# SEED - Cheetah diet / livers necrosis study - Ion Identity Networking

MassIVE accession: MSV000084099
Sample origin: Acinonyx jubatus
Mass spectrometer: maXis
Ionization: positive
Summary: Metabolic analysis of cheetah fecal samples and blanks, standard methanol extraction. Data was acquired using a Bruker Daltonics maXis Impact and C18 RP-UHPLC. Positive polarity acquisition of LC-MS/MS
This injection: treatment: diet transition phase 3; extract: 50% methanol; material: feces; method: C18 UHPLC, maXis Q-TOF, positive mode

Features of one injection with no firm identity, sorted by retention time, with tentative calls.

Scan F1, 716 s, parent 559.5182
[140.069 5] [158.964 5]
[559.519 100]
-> Reads as inorganic or metal-containing ion. This scan alone may not settle the call.

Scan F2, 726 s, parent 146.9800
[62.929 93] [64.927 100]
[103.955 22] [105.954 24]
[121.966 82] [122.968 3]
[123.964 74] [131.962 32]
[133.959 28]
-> Reads as inorganic or metal-containing ion.

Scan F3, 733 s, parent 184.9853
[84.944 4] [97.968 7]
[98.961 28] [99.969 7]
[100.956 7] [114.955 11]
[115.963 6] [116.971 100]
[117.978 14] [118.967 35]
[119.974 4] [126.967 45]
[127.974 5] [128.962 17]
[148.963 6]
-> Reads as inorganic or metal-containing ion.
